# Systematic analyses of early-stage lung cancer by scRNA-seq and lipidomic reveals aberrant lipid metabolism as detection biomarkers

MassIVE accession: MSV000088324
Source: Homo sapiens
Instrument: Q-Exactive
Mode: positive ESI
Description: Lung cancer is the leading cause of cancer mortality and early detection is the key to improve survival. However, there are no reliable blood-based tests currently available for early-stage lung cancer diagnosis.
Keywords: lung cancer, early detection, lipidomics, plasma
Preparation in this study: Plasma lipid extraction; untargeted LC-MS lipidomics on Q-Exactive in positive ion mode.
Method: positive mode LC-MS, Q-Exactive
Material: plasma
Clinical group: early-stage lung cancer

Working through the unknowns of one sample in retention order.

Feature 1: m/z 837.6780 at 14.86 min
837.6816:100[precursor] 654.6164:90 86.0971:73[C5H12N+] 146.9819:63 778.6096:38[C44H86NNaO6P+] 184.0737:29 655.6216:19 71.0737:11 95.0862:10[C7H11+] 779.6079:7[C43H85N2NaO6P+] 653.6050:7 67.0550:7[C5H7+] 81.0706:6[C6H9+] 93.0704:6[C7H9+]
Assignment: C47H95N2NaO6P+; most likely C47H95N2O6P as [M+Na]+. No structure assigned.

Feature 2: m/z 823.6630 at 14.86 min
823.6657:100[precursor] 184.0735:99 59.0612:92[C2H7N2+] 640.6007:81 86.0971:81[C5H12N+] 146.9820:54 764.5981:36[C43H84NNaO6P+] 91.9343:25 95.0862:21[C7H11+] 641.6057:20 399.3614:15 385.3475:15 91.9279:15 81.0707:14[C6H9+]
Assignment: Ion formula probably C46H93N2NaO6P+. A better scan would help confirm this.

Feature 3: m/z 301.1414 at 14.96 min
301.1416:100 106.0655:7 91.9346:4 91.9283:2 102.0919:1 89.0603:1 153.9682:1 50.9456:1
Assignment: Ion formula probably C16H22NaO4+. A better scan would help confirm this.

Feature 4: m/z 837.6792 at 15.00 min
837.6819:100[precursor] 654.6167:77 86.0971:74[C5H12N+] 146.9818:61 184.0737:41 778.6088:38[C44H86NNaO6P+] 655.6186:18 91.9313:17 59.0612:16[C2H7N2+] 71.0737:14 81.0704:11[C6H9+] 95.0861:10[C7H11+] 435.2041:10 67.0550:8[C5H7+]
Assignment: C47H95N2NaO6P+; most likely C47H95N2O6P as [M+Na]+. No structure assigned. Class: Sphingolipids.

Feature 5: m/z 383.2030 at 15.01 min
383.2043:100[precursor] 81.0706:21[C6H9+] 103.0757:12[C5H11O2+ from *C(=O)OCCCC] 59.0613:11 91.9293:8 327.1417:3[C14H24NaO7+] 95.0863:3[C7H11+] 87.0449:3[C4H7O2+] 109.1018:2[C8H13+] 135.1174:2[C10H15+] 102.1285:2 71.0862:2[C5H11+] 175.1327:2[C9H19O3+] 59.0500:2[C3H7O+]
Assignment: Likely Tributyl citrate, CCCCOC(=O)CC(O)(CC(=O)OCCCC)C(=O)OCCCC (C18H32O7, [M+Na]+). A better scan would help confirm this.
Possible structures for C18H32O7 [M+Na]+ (probability): Tributyl citrate, CCCCOC(=O)CC(O)(CC(=O)OCCCC)C(=O)OCCCC (0.74); not listed (0.26)

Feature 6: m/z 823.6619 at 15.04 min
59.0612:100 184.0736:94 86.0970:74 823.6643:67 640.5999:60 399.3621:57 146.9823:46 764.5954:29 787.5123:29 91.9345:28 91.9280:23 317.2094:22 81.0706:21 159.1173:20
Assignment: Losses from the precursor: C3H9N to 764.5954. Low-mass fragments fit 86.0970 C5H12N+, 81.0706 C6H9+, 59.0612 C2H7N2+.

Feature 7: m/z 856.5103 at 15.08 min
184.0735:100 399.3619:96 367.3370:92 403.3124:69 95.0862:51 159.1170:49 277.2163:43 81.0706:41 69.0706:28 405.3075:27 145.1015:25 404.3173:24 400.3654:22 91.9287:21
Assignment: Low-mass fragments fit 95.0862 C7H11+, 81.0706 C6H9+, 69.0706 C5H9+.

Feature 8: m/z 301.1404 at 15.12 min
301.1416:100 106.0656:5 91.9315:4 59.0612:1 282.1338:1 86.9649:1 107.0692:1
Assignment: Ion formula probably C16H22NaO4+. A better scan would help confirm this.

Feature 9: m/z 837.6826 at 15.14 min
837.6798:100[precursor] 654.6165:94 86.0970:78[C5H12N+] 146.9820:68 59.0612:46[C2H7N2+] 184.0734:41 435.2030:38 778.6067:36[C44H86NNaO6P+] 655.6224:23 367.3361:17 95.0861:17[C7H11+] 91.9335:15 363.2501:15 368.3404:14
Assignment: C47H95N2NaO6P+; most likely C47H95N2O6P as [M+Na]+. No structure assigned.

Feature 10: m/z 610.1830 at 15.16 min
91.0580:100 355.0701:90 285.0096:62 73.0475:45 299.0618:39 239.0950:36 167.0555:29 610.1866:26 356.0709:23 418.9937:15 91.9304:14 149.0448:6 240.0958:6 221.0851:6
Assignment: Likely siloxane background ion.

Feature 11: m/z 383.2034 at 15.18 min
383.2040:100[precursor] 81.0706:19[C6H9+] 103.0759:15[C5H11O2+ from *C(=O)OCCCC] 91.9319:15 59.0611:8 95.0861:7[C7H11+] 327.1415:6[C14H24NaO7+] 87.0446:6[C4H7O2+] 57.0706:2[C4H9+ from *CCCC] 93.0704:2[C7H9+] 88.1124:2 83.0863:2[C6H11+] 247.2425:2 79.0547:2[C6H7+]
Assignment: Likely Tributyl citrate, CCCCOC(=O)CC(O)(CC(=O)OCCCC)C(=O)OCCCC (C18H32O7, [M+Na]+). A better scan would help confirm this.
Possible structures for C18H32O7 [M+Na]+ (probability): Tributyl citrate, CCCCOC(=O)CC(O)(CC(=O)OCCCC)C(=O)OCCCC (0.74); not listed (0.26)

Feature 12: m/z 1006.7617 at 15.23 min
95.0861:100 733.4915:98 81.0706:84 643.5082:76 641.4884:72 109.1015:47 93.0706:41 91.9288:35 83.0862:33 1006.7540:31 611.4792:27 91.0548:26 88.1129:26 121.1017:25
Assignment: Low-mass fragments fit 121.1017 C9H13+, 109.1015 C8H13+, 95.0861 C7H11+, 93.0706 C7H9+, 91.0548 C7H7+, 88.1129 C5H14N+, 83.0862 C6H11+, 81.0706 C6H9+.

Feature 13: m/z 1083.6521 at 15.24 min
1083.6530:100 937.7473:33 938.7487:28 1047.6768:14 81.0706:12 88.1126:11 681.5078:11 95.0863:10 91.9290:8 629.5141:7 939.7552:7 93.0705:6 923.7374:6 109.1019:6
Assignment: Losses from the precursor: HCl to 1047.6768. Low-mass fragments fit 109.1019 C8H13+, 95.0863 C7H11+, 93.0705 C7H9+, 88.1126 C5H14N+, 81.0706 C6H9+.

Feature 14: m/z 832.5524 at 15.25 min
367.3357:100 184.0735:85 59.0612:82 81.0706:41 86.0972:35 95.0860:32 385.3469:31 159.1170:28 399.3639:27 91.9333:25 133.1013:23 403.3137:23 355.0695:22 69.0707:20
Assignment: Low-mass fragments fit 95.0860 C7H11+, 86.0972 C5H12N+, 81.0706 C6H9+, 69.0707 C5H9+, 59.0612 C2H7N2+.

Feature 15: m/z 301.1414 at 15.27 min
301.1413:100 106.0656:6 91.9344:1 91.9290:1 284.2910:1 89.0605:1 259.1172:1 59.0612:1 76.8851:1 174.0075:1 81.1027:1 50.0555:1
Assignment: Ion formula probably C16H22NaO4+. A better scan would help confirm this.
